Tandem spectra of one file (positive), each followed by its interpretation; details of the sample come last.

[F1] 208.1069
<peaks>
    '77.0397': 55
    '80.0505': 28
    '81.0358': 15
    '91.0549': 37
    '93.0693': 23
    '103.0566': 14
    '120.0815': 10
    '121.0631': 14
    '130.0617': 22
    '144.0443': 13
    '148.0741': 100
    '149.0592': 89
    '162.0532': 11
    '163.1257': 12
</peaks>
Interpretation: C10H14N3O2+; most likely C10H13N3O2 as [M+H]+. No structure assigned. It comes off at 4.1 min.
Assigned peaks: 77.0397: C6H5+; 80.0505: C5H6N+; 91.0549: C7H7+; 93.0693: C7H9+; 120.0815: C8H10N+; 121.0631: C6H7N3+•; 130.0617: C4H8N3O2+; 144.0443: C9H6NO+; 149.0592: C9H9O2+

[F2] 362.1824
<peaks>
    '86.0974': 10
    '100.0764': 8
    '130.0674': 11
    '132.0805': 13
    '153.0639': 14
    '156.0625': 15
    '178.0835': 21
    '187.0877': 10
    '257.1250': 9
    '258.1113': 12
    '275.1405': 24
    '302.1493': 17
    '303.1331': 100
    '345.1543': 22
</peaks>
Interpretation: Small ions: 132.0805 C9H10N+, 100.0764 C5H10NO+, 86.0974 C5H12N+. It comes off at 4.1 min.

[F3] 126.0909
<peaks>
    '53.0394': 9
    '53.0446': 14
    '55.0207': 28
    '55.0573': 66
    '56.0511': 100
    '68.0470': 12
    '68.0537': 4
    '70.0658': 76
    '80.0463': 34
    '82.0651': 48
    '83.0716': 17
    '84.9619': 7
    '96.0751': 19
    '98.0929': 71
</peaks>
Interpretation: Composition C7H12NO+; not identified further. May be an in-source fragment. Much of the strong signal is not assigned to this ion. It comes off at 4.1 min.

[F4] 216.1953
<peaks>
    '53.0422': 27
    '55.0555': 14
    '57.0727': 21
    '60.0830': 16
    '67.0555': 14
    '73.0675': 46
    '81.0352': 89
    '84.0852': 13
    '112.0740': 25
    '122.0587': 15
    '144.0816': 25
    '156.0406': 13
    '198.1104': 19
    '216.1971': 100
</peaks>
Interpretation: Unassigned. It comes off at 4.1 min.

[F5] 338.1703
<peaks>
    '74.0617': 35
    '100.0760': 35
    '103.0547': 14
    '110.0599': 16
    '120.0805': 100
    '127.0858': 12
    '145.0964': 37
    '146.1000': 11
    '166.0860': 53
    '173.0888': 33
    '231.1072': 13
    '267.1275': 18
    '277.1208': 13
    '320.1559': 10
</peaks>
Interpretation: Tentatively Ala-Thr-Phe, CC(N)C(=O)NC(C(=O)NC(Cc1ccccc1)C(=O)O)C(C)O or a related isomer (C16H23N3O5, [M+H]+). It comes off at 4.2 min.
Assigned peaks: 100.0760: C5H10NO+; 103.0547: C8H7+; 110.0599: C6H8NO+; 120.0805: C8H10N+; 127.0858: C6H11N2O+; 145.0964: C6H13N2O2+; 166.0860: C9H12NO2+
Ranked candidates for C16H23N3O5 [M+H]+: Ala-Thr-Phe, CC(N)C(=O)NC(C(=O)NC(Cc1ccccc1)C(=O)O)C(C)O 0.61; Thr-Ala-Phe, CC(NC(=O)C(N)C(C)O)C(=O)NC(Cc1ccccc1)C(=O)O 0.05; something else 0.34

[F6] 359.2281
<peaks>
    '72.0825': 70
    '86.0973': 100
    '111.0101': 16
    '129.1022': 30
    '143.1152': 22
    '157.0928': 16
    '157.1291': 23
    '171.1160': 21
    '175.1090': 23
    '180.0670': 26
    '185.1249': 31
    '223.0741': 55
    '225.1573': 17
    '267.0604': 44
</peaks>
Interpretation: Ion formula probably C16H31N4O5+. It comes off at 4.2 min.

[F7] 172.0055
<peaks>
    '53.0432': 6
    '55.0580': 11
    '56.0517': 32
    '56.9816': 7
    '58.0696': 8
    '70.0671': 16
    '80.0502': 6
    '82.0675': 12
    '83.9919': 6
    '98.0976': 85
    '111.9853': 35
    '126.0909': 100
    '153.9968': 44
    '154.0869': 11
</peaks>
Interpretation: Composition C6H6NO3S+; not identified further. Much of the strong signal is not assigned to this ion. It comes off at 4.2 min.

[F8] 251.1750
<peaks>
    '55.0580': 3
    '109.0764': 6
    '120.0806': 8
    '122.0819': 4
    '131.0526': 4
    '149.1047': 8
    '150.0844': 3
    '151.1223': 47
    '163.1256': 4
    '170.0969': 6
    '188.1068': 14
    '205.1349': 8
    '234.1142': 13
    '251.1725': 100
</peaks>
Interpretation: Formula candidates: C14H23N2O2+, score 0.30. Mass differences fit C2H6O to 205.1349. Small ions: 120.0806 C8H10N+, 109.0764 C6H9N2+. Possible markers: 120.0806 (phenylalanine immonium). It comes off at 4.2 min.

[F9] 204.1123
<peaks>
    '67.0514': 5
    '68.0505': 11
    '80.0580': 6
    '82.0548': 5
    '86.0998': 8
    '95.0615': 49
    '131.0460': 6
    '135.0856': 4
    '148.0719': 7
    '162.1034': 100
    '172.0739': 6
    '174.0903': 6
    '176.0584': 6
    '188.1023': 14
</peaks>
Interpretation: C11H14N3O+; most likely C11H13N3O as [M+H]+. No structure assigned. This scan alone may not settle the call. It comes off at 4.2 min.
Assigned peaks: 68.0505: C4H6N+; 95.0615: C5H7N2+; 162.1034: C9H12N3+

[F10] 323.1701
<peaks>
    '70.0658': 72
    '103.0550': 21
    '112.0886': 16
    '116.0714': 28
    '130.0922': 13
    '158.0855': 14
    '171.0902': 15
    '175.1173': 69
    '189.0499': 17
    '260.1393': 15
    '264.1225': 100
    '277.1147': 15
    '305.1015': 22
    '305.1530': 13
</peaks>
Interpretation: Small ions: 116.0714 C5H10NO2+, 103.0550 C8H7+, 70.0658 C4H8N+. Possible markers: 70.0658 (proline immonium). It comes off at 4.2 min.

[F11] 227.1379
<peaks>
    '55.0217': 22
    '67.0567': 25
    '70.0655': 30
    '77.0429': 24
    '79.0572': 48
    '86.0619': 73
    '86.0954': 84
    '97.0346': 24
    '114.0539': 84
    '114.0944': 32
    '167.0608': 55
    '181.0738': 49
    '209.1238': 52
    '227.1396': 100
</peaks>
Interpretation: C11H19N2O3+; most likely C11H18N2O3 as [M+H]+. No structure assigned. It comes off at 4.2 min.

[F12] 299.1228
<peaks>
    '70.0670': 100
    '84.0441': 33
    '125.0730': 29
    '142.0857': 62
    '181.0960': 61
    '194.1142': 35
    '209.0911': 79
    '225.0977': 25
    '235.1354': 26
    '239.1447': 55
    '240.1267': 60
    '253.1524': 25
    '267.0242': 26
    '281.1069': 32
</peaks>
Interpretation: Small ions: 84.0441 C4H6NO+. Possible markers: 84.0441 (glutamate or glutamine fragment). It comes off at 4.2 min.

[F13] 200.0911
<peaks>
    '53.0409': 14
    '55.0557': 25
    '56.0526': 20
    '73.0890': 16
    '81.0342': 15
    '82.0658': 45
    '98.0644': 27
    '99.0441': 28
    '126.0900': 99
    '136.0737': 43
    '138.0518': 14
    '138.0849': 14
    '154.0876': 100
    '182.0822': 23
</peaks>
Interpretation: Composition C9H14NO4+; not identified further. This scan alone may not settle the call. It comes off at 4.2 min.

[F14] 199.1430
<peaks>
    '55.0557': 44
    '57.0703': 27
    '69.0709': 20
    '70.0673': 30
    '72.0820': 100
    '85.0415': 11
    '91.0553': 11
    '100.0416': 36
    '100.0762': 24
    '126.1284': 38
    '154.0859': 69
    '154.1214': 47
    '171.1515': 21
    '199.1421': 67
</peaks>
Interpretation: Mass differences fit CH3NO to 154.1214, C2H7N to 154.0859. Small ions: 126.1284 C8H16N+, 100.0762 C5H10NO+, 57.0703 C4H9+. It comes off at 4.3 min.

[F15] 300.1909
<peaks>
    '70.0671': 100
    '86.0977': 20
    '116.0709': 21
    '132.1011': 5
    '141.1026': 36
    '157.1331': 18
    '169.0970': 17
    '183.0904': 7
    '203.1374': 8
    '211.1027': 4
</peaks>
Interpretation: C14H26N3O4+; most likely C14H25N3O4 as [M+H]+. No structure assigned. It comes off at 4.3 min.

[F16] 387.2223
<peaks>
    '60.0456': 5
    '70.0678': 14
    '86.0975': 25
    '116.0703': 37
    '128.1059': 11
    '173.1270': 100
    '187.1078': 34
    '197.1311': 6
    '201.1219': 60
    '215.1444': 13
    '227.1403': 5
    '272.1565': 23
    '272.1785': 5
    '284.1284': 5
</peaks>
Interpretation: C17H31N4O6+; most likely C17H30N4O6 as [M+H]+. No structure assigned. It comes off at 4.3 min.

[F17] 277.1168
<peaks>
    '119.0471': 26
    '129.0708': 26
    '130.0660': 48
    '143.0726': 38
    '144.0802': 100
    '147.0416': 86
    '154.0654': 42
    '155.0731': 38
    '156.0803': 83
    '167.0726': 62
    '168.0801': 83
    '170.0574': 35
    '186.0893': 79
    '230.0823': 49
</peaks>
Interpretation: C14H17N2O4+; most likely C14H16N2O4 as [M+H]+. No structure assigned. This scan alone may not settle the call. It comes off at 4.3 min.
Assigned peaks: 129.0708: C10H9+; 130.0660: C9H8N+; 143.0726: C10H9N+•; 144.0802: C10H10N+; 154.0654: C11H8N+; 155.0731: C11H9N+•; 156.0803: C11H10N+; 167.0726: C12H9N+•; 168.0801: C12H10N+; 170.0574: C8H10O4+•; 230.0823: C13H12NO3+
Ranked candidates for C14H16N2O4 [M+H]+: O=C(O)C1Cc2c([nH]c3ccccc23)C(C(O)CO)N1 0.06; O=C(O)C1Cc2c([nH]c3ccccc23)C(CO)(CO)N1 0.04; something else 0.90

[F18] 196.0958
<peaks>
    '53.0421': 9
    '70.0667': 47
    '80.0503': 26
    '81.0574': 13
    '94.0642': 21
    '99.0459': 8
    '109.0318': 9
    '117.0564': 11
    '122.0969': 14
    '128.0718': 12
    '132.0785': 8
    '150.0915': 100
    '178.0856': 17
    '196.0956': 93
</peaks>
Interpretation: C10H14NO3+; most likely C10H13NO3 as [M+H]+. No structure assigned. It comes off at 4.3 min.
Assigned peaks: 80.0503: C5H6N+; 94.0642: C6H8N+; 117.0564: C8H7N+•; 122.0969: C8H12N+; 128.0718: C6H10NO2+; 150.0915: C9H12NO+; 178.0856: C10H12NO2+; 196.0956: C10H14NO3+ (precursor)

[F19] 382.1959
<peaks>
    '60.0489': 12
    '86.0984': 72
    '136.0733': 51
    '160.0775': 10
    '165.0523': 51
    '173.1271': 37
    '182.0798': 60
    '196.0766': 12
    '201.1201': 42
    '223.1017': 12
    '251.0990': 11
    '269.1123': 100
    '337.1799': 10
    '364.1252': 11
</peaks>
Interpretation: C18H28N3O6+; most likely C18H27N3O6 as [M+H]+. No structure assigned. Likely class: Polypeptides. This scan alone may not settle the call. It comes off at 4.3 min.
Assigned peaks: 165.0523: C7H7N3O2+•; 196.0766: C13H10NO+; 269.1123: C12H17N2O5+
Ranked candidates for C18H27N3O6 [M+H]+: Ser-Leu-Tyr, CC(C)CC(NC(=O)C(N)CO)C(=O)NC(Cc1ccc(O)cc1)C(=O)O 0.24; Ser-Ile-Tyr, CCC(C)C(NC(=O)C(N)CO)C(=O)NC(Cc1ccc(O)cc1)C(=O)O 0.10; something else 0.66

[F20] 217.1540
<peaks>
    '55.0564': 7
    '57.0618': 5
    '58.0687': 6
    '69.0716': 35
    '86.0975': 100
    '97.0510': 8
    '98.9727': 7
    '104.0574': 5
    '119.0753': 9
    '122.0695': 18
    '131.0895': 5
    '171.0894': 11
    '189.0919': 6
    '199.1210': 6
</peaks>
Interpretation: C10H21N2O3+; most likely C10H20N2O3 as [M+H]+. No structure assigned. Likely class: Carboxylic acids and derivatives. It comes off at 4.3 min.
Assigned peaks: 86.0975: C5H12N+

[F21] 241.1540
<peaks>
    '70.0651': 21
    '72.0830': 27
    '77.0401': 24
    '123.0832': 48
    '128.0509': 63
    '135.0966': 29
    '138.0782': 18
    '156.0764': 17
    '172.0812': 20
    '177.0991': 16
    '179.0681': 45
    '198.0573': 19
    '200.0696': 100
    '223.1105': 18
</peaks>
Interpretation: Ion formula probably C12H21N2O3+. This ion alone may not settle the call. Much of the strong signal is not assigned to this ion. It comes off at 4.3 min.

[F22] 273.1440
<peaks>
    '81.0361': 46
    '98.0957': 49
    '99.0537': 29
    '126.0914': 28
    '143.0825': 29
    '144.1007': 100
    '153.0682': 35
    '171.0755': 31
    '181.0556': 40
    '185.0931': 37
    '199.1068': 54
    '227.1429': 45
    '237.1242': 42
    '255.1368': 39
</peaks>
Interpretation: Mass differences fit 2 H2O to 237.1242. Small ions: 98.0957 C6H12N+. It comes off at 4.3 min.

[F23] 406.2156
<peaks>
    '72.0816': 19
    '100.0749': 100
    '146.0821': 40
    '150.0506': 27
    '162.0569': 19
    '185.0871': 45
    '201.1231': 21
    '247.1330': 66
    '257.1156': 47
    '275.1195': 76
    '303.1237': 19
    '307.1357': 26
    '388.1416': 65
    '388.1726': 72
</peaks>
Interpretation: Small ions: 146.0821 C6H12NO3+, 72.0816 C4H10N+. It comes off at 4.3 min.

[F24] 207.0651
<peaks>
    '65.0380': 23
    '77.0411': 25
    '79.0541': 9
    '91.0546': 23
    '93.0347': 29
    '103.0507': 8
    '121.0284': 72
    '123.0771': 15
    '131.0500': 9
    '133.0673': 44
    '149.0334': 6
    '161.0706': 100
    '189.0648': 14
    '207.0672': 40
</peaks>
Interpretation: Ion formula probably C11H11O4+. It comes off at 4.4 min.

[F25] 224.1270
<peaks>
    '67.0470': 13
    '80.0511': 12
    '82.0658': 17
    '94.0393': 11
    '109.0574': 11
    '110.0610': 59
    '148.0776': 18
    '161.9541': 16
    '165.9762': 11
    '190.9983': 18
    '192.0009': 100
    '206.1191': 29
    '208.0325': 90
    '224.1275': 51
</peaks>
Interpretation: Ion formula probably C12H18NO3+. Much of the strong signal is not assigned to this ion. It comes off at 4.4 min.

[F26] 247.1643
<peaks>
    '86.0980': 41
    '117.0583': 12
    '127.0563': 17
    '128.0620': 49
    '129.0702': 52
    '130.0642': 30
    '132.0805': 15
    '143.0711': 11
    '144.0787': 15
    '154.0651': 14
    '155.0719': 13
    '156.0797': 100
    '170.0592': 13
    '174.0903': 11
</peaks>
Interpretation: C11H23N2O4+; most likely C11H22N2O4 as [M+H]+. No structure assigned. Much of the strong signal is not assigned to this ion. It comes off at 4.4 min.

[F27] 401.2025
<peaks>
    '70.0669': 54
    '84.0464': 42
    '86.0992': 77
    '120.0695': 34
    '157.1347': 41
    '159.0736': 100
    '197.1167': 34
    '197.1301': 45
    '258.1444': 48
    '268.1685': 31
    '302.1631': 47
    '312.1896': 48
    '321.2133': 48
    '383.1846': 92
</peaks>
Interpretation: Small ions: 157.1347 C8H17N2O+. It comes off at 4.4 min.

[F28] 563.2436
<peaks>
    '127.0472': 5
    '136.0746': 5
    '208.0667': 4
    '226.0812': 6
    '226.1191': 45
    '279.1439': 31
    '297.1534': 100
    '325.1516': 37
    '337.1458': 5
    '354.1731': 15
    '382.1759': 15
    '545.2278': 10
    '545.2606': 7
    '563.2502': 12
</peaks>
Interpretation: Ion formula probably C25H35N6O9+. It comes off at 4.4 min.
Assigned peaks: 226.1191: C10H16N3O3+; 382.1759: C21H24N3O4+; 563.2502: C25H35N6O9+ (precursor)

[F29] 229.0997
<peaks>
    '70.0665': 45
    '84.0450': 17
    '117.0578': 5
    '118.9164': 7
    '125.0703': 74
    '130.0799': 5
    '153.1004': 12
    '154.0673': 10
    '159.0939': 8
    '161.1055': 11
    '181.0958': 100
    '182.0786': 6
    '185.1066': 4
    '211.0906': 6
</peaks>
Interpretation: Ion formula probably C10H17N2O2S+. The call may need more than this one scan. It comes off at 4.4 min.

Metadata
Source given for the study: vinegar
Acquired on: Agilent 5977B,  TripleTOF5600
Run details: material: commercial vinegar
Project: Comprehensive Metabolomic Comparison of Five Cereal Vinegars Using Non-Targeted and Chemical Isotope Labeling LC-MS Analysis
